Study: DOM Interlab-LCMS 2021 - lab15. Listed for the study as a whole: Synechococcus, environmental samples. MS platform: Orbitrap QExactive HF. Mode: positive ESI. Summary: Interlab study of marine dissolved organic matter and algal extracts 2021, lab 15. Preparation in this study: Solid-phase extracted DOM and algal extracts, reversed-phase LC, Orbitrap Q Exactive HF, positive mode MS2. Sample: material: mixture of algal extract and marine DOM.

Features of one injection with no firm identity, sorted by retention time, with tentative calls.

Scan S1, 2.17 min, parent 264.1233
tall (above 50% of base peak) | 264.1227 [precursor]
medium (15-50%) | 246.1124 [C14H16NO3+]
short (below 15%) | 190.0859 [C11H12NO2+]	196.0967 [C10H14NO3+]	200.1069 [C13H14NO+]	203.0941	204.1025 [C12H14NO2+]	218.0812 [C12H12NO3+]	218.1176 [C13H16NO2+]	220.1328 [C13H18NO2+]	228.1017 [C14H14NO2+]	246.1478
Interpretation: C14H18NO4+; most likely C14H17NO4 as [M+H]+. No structure assigned. (p = 0.87)

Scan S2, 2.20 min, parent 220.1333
tall (above 50% of base peak) | 220.1334 [precursor]
short (below 15%) | 136.0619	160.0759 [C10H10NO+]	174.0915 [C11H12NO+]	174.1281 [C12H16N+]	176.1073 [C11H14NO+]	178.0865 [C10H12NO2+]	192.0658	192.1019 [C11H14NO2+]	196.9038	196.9321	202.0862	202.1225 [C13H16NO+]	214.9146
Interpretation: The ion is C13H18NO2+. (p = 0.95)

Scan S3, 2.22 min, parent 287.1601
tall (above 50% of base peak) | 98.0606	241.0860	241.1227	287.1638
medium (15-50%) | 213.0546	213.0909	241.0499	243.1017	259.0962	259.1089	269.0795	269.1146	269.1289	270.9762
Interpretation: Tentative composition C13H23N2O5+. This scan alone may not settle the call.

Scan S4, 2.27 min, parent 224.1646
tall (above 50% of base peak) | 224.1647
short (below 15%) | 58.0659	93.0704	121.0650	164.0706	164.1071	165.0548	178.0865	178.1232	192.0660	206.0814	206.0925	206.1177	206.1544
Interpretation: Tentative composition C13H22NO2+. This spectrum alone may not be enough to confirm it.

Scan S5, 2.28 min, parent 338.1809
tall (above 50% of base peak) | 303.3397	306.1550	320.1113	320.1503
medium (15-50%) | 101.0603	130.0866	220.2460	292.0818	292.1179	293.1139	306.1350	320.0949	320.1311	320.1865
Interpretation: Tentative composition C14H28NO8+. This spectrum alone may not be enough to confirm it.

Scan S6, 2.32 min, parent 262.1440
tall (above 50% of base peak) | 262.1434 [precursor]
short (below 15%) | 128.0704 [C6H10NO2+]	188.0703 [C11H10NO2+]	188.1067 [C12H14NO+]	202.0859 [C12H12NO2+]	202.1222 [C13H16NO+]	216.1018 [C13H14NO2+]	218.0442	218.1170	220.0968 [C12H14NO3+]	234.1128 [C13H16NO3+]	244.0962	244.1168	244.1326
Interpretation: The ion is C15H20NO3+. (p = 0.99)

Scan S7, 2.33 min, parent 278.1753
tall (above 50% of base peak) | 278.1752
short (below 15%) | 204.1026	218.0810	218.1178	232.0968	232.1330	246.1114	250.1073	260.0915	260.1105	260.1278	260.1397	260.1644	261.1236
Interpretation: Tentative composition C16H24NO3+. This spectrum alone may not be enough to confirm it.

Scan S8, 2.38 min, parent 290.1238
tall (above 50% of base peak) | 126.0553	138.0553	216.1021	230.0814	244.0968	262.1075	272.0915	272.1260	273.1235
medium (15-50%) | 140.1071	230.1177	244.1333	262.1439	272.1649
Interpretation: Fragments with one fitting formula: 140.1071 C8H14NO+, 138.0553 C7H8NO2+, 126.0553 C6H8NO2+. No formula scored well. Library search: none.

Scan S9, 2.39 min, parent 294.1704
tall (above 50% of base peak) | 294.1696 [precursor]
short (below 15%) | 178.0866 [C10H12NO2+]	204.1022 [C12H14NO2+]	220.0966 [C12H14NO3+]	220.1337 [C13H18NO2+]	234.1127 [C13H16NO3+]	234.1607	248.0918	248.1288 [C14H18NO3+]	276.0872	276.1056	276.1233	276.1590	277.1548
Interpretation: Tentative composition C16H24NO4+. (p = 0.69)

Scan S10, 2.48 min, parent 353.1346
tall (above 50% of base peak) | 353.1347 [precursor]
medium (15-50%) | 335.1243 [C16H19N2O6+]
short (below 15%) | 261.1237 [C14H17N2O3+]	273.1236 [C15H17N2O3+]	275.1035 [C14H15N2O4+]	291.1342 [C15H19N2O4+]	293.1132 [C14H17N2O5+]	303.1344	303.3356	307.0939 [C14H15N2O6+]	307.1292 [C15H19N2O5+]	317.1137 [C16H17N2O5+]	321.1080	335.1591
Interpretation: Tentative composition C16H21N2O7+. (p = 0.85).
Ranked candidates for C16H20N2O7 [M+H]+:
  cotinine-glucuronide, CN1C(=O)CCC1c1ccc[n+](C2OC(C(=O)[O-])C(O)C(O)C2O)c1 24%
  O=C(O)C1=NC(C(=O)O)CC(C=CN2CCCC2C(=O)OCCO)=C1 (in silico) 5%
  something else 71%

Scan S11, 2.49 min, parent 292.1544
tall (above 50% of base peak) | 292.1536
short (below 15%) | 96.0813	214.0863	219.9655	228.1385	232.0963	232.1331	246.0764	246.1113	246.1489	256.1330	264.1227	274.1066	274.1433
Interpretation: C16H22NO4+; most likely C16H21NO4 as [M+H]+. No structure assigned.

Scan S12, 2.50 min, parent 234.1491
tall (above 50% of base peak) | 234.1489 [precursor]
short (below 15%) | 162.0915 [C10H12NO+]	174.0914 [C11H12NO+]	188.0709	188.1071 [C12H14NO+]	190.0863 [C11H12NO2+]	190.1229 [C12H16NO+]	192.1023 [C11H14NO2+]	206.0813	206.1179 [C12H16NO2+]	216.0656	216.1020	216.1387 [C14H18NO+]	219.0855
Interpretation: The ion is C14H20NO2+. (p = 0.95)

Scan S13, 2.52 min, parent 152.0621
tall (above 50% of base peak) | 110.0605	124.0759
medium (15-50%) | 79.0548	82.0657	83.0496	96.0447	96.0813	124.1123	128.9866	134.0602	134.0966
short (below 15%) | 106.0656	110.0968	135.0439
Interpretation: No formula scored well. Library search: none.

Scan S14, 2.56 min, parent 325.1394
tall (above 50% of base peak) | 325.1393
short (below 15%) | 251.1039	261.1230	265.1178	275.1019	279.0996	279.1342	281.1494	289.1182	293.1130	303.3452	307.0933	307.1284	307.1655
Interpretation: C15H21N2O6+; most likely C15H20N2O6 as [M+H]+. No structure assigned.

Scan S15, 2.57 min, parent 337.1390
tall (above 50% of base peak) | 337.1393 [precursor]
medium (15-50%) | 319.1289 [C16H19N2O5+]
short (below 15%) | 259.1073	275.1389 [C15H19N2O3+]	277.1182 [C14H17N2O4+]	277.1551	291.0983 [C14H15N2O5+]	291.1341 [C15H19N2O4+]	293.1493	301.1186 [C16H17N2O4+]	303.3386	305.1127	319.0928	319.1648
Interpretation: Tentative composition C16H21N2O6+. (p = 0.85)

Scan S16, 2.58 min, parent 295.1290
tall (above 50% of base peak) | 295.1288 [precursor]
short (below 15%) | 209.0920 [C10H13N2O3+]	217.0968 [C12H13N2O2+]	220.7887	233.1286 [C13H17N2O2+]	235.1073	245.0922 [C13H13N2O3+]	249.1231 [C13H17N2O3+]	251.1389 [C13H19N2O3+]	263.1028 [C13H15N2O4+]	277.0829	277.1182 [C14H17N2O4+]	277.1550	278.1023 [C14H16NO5+]
Interpretation: C14H19N2O5+; most likely C14H18N2O5 as [M+H]+. No structure assigned. (p = 0.76)

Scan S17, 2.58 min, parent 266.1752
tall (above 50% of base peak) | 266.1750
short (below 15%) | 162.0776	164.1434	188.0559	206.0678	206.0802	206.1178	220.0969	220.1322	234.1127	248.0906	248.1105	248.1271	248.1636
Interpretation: The ion is C15H24NO3+. This scan alone may not settle the call.

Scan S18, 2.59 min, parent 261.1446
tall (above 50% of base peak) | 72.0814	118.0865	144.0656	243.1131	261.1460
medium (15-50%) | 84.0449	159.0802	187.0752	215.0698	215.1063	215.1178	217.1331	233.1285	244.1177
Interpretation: C11H21N2O5+; most likely C11H20N2O5 as [M+H]+. No structure assigned.

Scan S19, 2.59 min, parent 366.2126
tall (above 50% of base peak) | 366.2121 [precursor]
medium (15-50%) | 126.0916 [C7H12NO+]	174.1123 [C8H16NO3+]	188.1281 [C9H18NO3+]	334.1864 [C15H28NO7+]	348.1043
short (below 15%) | 75.0447 [C3H7O2+]	85.0290 [C4H5O2+]	102.0917 [C5H12NO+]	136.0620	146.1174 [C7H16NO2+]	303.3417	320.1114	348.1573
Interpretation: Tentative composition C16H32NO8+. (p = 0.57)

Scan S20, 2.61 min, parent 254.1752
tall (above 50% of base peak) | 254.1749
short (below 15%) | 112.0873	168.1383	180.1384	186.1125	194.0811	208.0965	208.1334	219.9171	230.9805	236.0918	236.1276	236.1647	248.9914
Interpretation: Tentative composition C14H24NO3+. This spectrum alone may not be enough to confirm it.

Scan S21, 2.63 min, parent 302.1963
tall (above 50% of base peak) | 102.0919 [C5H12NO+]	302.1963 [precursor]
medium (15-50%) | 123.1171 [C9H15+]
short (below 15%) | 62.0609 [C2H8NO+]	70.0659 [C4H8N+]	81.0705 [C6H9+]	128.1074 [C7H14NO+]	172.1084	230.1179	258.1112	274.1065	284.0911	284.1276	285.1923
Interpretation: C15H28NO5+; most likely C15H27NO5 as [M+H]+. No structure assigned. (p = 0.77)

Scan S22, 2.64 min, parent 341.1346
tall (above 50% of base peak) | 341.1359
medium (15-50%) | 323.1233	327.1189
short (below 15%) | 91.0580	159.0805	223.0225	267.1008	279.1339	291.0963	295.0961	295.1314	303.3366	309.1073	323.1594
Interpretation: The ion is C15H21N2O7+. This ion alone may not settle the call.

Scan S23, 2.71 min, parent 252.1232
tall (above 50% of base peak) | 252.1230 [precursor]
short (below 15%) | 124.0760 [C7H10NO+]	162.0914 [C10H12NO+]	178.0867 [C10H12NO2+]	192.1021 [C11H14NO2+]	206.0810 [C11H12NO3+]	206.1176 [C12H16NO2+]	220.0603	220.0969 [C12H14NO3+]	229.0015	234.0761	234.1124 [C13H16NO3+]	234.1488	247.0121
Interpretation: C13H18NO4+; most likely C13H17NO4 as [M+H]+. No structure assigned. (p = 0.84)

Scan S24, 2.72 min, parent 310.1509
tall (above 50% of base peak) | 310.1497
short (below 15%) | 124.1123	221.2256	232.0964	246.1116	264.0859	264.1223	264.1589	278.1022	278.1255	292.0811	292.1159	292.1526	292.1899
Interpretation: Losses from the precursor: CH4O to 278.1255. Fragments with one fitting formula: 124.1123 C8H14N+. No formula scored well. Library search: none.

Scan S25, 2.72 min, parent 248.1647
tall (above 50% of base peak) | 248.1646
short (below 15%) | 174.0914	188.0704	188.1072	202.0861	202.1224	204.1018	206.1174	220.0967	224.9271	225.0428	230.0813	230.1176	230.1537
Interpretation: The ion is C15H22NO2+. This ion alone may not settle the call.

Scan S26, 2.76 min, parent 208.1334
tall (above 50% of base peak) | 208.1334 [precursor]
short (below 15%) | 126.0664	136.0758 [C8H10NO+]	148.0760 [C9H10NO+]	162.0915 [C10H12NO+]	165.0784 [C9H11NO2+•]	166.0863 [C9H12NO2+]	176.0707	180.0654	180.1019 [C10H14NO2+]	184.9694	190.0862	190.1229 [C12H16NO+]
Interpretation: Tentative composition C12H18NO2+. This spectrum alone may not be enough to confirm it. (p = 0.84)

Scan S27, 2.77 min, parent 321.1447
tall (above 50% of base peak) | 321.1447 [precursor]
short (below 15%) | 232.0968 [C13H14NO3+]	247.1078 [C13H15N2O3+]	259.1082 [C14H15N2O3+]	261.1241 [C14H17N2O3+]	275.1029 [C14H15N2O4+]	275.1391 [C15H19N2O3+]	276.1230 [C15H18NO4+]	277.1182 [C14H17N2O4+]	277.1544	289.1177	303.0997	303.1343 [C16H19N2O4+]	303.3357
Interpretation: C16H21N2O5+; most likely C16H20N2O5 as [M+H]+. No structure assigned. (p = 0.71)

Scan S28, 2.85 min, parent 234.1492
tall (above 50% of base peak) | 234.1489 [precursor]
short (below 15%) | 160.0759 [C10H10NO+]	162.0914 [C10H12NO+]	174.0915 [C11H12NO+]	188.0705	188.1072 [C12H14NO+]	190.0865 [C11H12NO2+]	190.1228 [C12H16NO+]	192.1018 [C11H14NO2+]	206.0808	206.1176 [C12H16NO2+]	216.0657	216.1020	216.1386 [C14H18NO+]
Interpretation: The ion is C14H20NO2+. (p = 0.95)

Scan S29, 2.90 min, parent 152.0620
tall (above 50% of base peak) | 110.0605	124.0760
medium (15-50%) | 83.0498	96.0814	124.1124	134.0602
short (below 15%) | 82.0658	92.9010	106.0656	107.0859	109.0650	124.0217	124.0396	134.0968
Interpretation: No formula scored well. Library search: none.
